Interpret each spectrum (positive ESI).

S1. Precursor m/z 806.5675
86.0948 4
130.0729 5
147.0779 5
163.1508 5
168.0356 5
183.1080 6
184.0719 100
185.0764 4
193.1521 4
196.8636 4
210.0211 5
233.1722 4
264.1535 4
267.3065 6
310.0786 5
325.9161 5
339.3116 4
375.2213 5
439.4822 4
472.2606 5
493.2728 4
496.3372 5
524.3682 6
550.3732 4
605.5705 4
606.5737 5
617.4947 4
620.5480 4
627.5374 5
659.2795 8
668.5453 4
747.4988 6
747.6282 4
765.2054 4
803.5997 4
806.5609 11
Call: Likely the lipid PC 38:6 (C46H80NO8P, [M+H]+). Observed at 527 s.
Annotated peaks: 493.2728: C27H42O6P+; 627.5374: C41H71O4+ (C5H10NO4P lost); 747.4988: C43H72O8P+ (C3H9N lost); 806.5609: precursor

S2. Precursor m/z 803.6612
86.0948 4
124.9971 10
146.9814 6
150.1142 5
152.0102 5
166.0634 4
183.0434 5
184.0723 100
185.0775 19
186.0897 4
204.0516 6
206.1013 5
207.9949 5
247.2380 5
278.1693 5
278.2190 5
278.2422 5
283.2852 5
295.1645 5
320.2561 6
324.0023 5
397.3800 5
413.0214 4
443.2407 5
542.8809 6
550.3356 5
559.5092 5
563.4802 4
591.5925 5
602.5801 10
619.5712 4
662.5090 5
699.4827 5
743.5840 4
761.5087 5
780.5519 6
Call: Tentative composition C45H92N2O7P+. Observed at 530 s.
Annotated peaks: 86.0948: C5H12N+; 124.9971: C4HN2O3+; 152.0102: C3H7NO4P+; 183.0434: C12H7O2+; 247.2380: C13H31N2O2+; 320.2561: C20H34NO2+; 563.4802: C32H68O5P+; 602.5801: C40H76NO2+; 619.5712: C39H75N2O3+ (C6H17O4P lost); 662.5090: C36H73NO7P+ (C9H19N lost)

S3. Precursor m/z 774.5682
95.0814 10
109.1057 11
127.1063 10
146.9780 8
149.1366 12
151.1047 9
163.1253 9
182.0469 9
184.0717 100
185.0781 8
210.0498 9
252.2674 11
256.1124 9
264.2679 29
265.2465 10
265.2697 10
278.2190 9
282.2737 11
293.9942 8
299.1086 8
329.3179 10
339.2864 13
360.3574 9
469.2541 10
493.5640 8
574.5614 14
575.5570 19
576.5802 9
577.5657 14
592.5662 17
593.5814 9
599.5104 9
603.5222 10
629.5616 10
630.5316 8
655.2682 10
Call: Tentative composition C42H81NO9P+. This scan alone may not settle the call. Observed at 531 s.
Annotated peaks: 252.2674: C17H34N+; 256.1124: C19H14N+; 264.2679: C18H34N+; 329.3179: C24H41+; 339.2864: C21H39O3+; 469.2541: C21H42O9P+; 592.5662: C38H74NO3+ (C4H7O6P lost); 629.5616: C38H78O4P+ (C4H3NO5 lost)

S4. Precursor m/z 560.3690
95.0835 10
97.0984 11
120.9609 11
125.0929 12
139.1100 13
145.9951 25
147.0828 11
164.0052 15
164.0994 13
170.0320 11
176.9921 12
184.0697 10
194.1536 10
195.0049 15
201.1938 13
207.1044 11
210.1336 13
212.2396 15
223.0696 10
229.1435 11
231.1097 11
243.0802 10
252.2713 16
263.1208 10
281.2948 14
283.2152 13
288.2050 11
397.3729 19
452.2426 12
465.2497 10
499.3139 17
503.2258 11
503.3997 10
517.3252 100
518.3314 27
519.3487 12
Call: Likely the lipid LPE 22:0 (C27H56NO7P, [M+Na]+). Observed at 532 s.

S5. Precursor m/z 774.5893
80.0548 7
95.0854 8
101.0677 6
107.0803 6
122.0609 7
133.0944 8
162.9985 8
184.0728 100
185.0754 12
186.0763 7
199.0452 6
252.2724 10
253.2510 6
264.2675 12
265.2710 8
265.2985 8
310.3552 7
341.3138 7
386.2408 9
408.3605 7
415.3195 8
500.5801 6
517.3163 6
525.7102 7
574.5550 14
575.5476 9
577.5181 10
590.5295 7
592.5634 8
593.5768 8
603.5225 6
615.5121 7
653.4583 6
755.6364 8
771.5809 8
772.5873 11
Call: By mass alone: 107.0803 C3H11N2O2+, 95.0854 C7H11+. No formula scored well. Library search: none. Observed at 542 s.

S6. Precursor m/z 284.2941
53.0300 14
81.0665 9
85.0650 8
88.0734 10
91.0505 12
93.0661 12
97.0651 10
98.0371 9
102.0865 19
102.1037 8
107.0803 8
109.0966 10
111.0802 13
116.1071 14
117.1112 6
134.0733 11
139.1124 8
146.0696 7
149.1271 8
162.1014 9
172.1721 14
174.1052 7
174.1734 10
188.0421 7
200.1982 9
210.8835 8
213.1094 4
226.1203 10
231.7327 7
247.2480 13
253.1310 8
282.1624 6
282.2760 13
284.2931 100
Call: Tentative composition C18H38NO+. Observed at 547 s.

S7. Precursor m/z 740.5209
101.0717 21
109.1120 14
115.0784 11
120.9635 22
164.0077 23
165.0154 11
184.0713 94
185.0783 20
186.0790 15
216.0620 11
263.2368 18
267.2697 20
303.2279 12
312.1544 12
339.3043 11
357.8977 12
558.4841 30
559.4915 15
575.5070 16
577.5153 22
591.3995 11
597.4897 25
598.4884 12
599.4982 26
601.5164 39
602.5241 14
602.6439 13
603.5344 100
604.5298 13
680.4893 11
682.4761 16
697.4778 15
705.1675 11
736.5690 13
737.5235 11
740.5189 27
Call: Tentative composition C41H75NO8P+. Class: Glycerophospholipids. Observed at 571 s.
Annotated peaks: 216.0620: C5H15NO6P+; 263.2368: C18H31O+; 312.1544: C12H27NO6P+; 339.3043: C25H39+; 558.4841: C36H64NO3+ (C5H11O5P lost); 577.5153: C37H69O4+ (C4H6NO4P lost); 591.3995: C31H60O8P+ (C10H15N lost); 597.4897: C39H65O4+ (C2H10NO4P lost); 599.4982: C39H67O4+ (C2H8NO4P lost); 601.5164: C39H69O4+ (C2H6NO4P lost); 603.5344: C39H71O4+ (C2H4NO4P lost); 604.5298: C38H70NO4+ (C3H5O4P lost); 682.4761: C38H69NO7P+ (C3H6O lost); 697.4778: C39H70O8P+ (C2H5N lost); 740.5189: precursor

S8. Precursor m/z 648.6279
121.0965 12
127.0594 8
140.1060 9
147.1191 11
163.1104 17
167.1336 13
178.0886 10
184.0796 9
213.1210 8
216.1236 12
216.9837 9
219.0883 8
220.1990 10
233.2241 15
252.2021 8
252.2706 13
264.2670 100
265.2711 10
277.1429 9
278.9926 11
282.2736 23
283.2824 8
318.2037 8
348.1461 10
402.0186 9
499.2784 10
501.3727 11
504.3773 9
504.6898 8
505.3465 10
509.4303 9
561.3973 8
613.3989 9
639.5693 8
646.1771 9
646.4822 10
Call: Likely the lipid Cer 42:2;O2 (C42H81NO3, [M+H]+). Observed at 572 s.

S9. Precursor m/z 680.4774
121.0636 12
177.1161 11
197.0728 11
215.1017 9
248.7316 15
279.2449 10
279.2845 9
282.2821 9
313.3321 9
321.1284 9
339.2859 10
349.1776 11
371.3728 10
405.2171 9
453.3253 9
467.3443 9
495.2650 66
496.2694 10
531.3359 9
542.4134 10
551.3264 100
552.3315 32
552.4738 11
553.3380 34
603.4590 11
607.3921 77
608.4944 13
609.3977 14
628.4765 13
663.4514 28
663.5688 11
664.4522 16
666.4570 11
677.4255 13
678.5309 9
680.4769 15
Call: [M+NH4]+ of C42H63O4P, probably Tris(2,4-di-tert-butylphenyl)phosphate, CC(C)(C)c1ccc(OP(=O)(Oc2ccc(C(C)(C)C)cc2C(C)(C)C)Oc2ccc(C(C)(C)C)cc2C(C)(C)C)c(C(C)(C)C)c1. Observed at 575 s.
Possible structures for C42H63O4P [M+NH4]+ (probability): 80% Tris(2,4-di-tert-butylphenyl)phosphate, CC(C)(C)c1ccc(OP(=O)(Oc2ccc(C(C)(C)C)cc2C(C)(C)C)Oc2ccc(C(C)(C)C)cc2C(C)(C)C)c(C(C)(C)C)c1; 20% something else
Annotated peaks: 121.0636: C8H9O+; 321.1284: C24H17O+; 405.2171: C23H34O4P+; 495.2650: C30H40O4P+ (C12H27N lost); 551.3264: C34H48O4P+ (C8H19N lost); 553.3380: C34H50O4P+ (C8H17N lost); 607.3921: C38H56O4P+ (C4H11N lost); 663.4514: C42H64O4P+ (NH3 lost); 664.4522: C41H63NO4P+ (CH4 lost); 666.4570: C41H65NO4P+ (CH2 lost); 680.4769: precursor

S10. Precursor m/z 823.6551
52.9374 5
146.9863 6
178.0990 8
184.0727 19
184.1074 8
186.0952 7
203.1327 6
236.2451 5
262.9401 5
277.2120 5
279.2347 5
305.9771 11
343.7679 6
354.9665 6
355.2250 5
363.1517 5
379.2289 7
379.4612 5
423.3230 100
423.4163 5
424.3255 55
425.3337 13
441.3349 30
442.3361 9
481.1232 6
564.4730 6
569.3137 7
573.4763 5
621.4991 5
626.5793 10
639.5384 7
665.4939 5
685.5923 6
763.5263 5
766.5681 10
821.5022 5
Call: Ion formula C54H88NaO4+; adduct and structure open. This scan alone may not settle the call. Observed at 575 s.
Annotated peaks: 277.2120: C16H30NaO2+; 423.4163: C28H55O2+; 621.4991: C43H66NaO+; 665.4939: C44H66NaO3+ (C10H22O lost)

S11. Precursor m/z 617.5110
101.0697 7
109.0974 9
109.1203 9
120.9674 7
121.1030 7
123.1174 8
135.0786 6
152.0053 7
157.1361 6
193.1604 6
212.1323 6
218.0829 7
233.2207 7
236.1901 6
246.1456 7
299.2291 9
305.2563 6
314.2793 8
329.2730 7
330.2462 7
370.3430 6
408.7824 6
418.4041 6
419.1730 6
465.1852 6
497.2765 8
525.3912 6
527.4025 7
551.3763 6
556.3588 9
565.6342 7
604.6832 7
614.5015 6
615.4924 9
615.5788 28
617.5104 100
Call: By mass alone: 123.1174 C9H15+, 101.0697 C4H9N2O+. No formula scored well. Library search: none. Observed at 579 s.

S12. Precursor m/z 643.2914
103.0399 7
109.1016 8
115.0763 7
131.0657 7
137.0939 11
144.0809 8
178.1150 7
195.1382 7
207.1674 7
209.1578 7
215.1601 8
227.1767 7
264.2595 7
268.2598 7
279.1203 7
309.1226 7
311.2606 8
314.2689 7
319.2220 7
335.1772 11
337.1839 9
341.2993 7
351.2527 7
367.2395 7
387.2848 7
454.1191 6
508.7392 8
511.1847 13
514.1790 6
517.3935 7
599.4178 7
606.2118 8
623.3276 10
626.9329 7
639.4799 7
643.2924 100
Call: Tentative composition C33H50NaO7P2+. Another ion of the same compound would help confirm this. Observed at 584 s.

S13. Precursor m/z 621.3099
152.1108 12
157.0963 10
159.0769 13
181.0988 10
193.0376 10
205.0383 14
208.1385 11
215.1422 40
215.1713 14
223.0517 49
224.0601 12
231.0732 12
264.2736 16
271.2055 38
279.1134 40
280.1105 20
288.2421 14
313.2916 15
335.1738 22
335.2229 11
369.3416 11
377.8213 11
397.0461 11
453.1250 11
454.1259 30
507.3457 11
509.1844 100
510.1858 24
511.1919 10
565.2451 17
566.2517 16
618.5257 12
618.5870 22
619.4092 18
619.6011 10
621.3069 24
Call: Ion C33H51O7P2+, likely [M+H]+ of C33H50O7P2; structure open. This scan alone may not settle the call. Observed at 585 s.
Possible structures for C33H50O7P2 [M+H]+ (probability): 40% CC(C)(C)c1ccc(OP2OCC3(CO2)COP(=O)(Oc2ccc(C(C)(C)C)cc2C(C)(C)C)OC3)c(C(C)(C)C)c1; 60% something else
Annotated peaks: 181.0988: C7H18O3P+; 193.0376: C3H15O5P2+; 205.0383: C4H15O5P2+; 215.1422: C15H19O+; 271.2055: C19H27O+; 453.1250: C21H27O7P2+ (C12H24 lost); 507.3457: C33H47O4+ (H4O3P2 lost); 509.1844: C25H35O7P2+ (C8H16 lost); 565.2451: C29H43O7P2+ (C4H8 lost); 621.3069: precursor

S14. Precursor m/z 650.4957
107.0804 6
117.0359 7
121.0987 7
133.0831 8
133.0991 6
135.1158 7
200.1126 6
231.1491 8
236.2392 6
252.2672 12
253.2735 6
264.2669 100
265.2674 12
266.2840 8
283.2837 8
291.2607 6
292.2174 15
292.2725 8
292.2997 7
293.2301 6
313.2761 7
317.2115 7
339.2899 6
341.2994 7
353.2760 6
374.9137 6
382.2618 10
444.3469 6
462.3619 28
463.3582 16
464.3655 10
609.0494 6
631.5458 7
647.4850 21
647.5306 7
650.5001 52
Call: Tentative composition C36H69NNaO7+. Another ion of the same compound would help confirm this. Observed at 588 s.
Annotated peaks: 135.1158: C10H15+; 252.2672: C17H34N+; 266.2840: C18H36N+; 292.2997: C20H38N+; 293.2301: C15H33O5+; 317.2115: C20H29O3+; 339.2899: C21H39O3+; 444.3469: C26H47NNaO3+; 463.3582: C25H51O7+ (C11H18NNa lost); 464.3655: C26H51NNaO4+ (C10H18O3 lost); 650.5001: precursor

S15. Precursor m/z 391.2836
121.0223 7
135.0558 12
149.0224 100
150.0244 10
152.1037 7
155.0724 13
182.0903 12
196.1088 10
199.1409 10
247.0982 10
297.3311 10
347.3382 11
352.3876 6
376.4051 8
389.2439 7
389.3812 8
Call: Tentative composition C24H39O4+. Class: Benzene and substituted derivatives. Observed at 591 s.
Annotated peaks: 149.0224: C8H5O3+

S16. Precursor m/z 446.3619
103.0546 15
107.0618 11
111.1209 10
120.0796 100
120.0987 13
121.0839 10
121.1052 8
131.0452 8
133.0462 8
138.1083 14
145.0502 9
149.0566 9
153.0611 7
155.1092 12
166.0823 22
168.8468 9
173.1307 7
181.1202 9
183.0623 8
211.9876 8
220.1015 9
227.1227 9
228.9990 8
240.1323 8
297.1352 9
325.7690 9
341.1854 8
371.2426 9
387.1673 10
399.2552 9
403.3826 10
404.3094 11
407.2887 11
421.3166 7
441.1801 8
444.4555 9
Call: Ion C28H48NO3+, likely [M+H]+ of C28H47NO3; structure open. Class: Carboxylic acids and derivatives. Observed at 591 s.
Possible structures for C28H47NO3 [M+H]+ (probability): 11% 2-(nonadecanoylamino)-3-phenylpropanoic acid, CCCCCCCCCCCCCCCCCCC(=O)NC(Cc1ccccc1)C(=O)O (in silico); 9% methyl (2S)-2-(octadecanoylamino)-3-phenylpropanoate, CCCCCCCCCCCCCCCCCC(=O)NC(Cc1ccccc1)C(=O)OC (in silico); 80% something else
Annotated peaks: 103.0546: C8H7+; 120.0796: C8H10N+; 173.1307: C13H17+; 181.1202: C11H17O2+

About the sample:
Species named by the depositors: Homo sapiens
MS platform: maXis
Preparation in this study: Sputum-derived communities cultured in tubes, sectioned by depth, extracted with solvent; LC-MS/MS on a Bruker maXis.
Treatment: tobramycin
Material: sputum culture section
Data set: 3D WinCF Tubes
Repository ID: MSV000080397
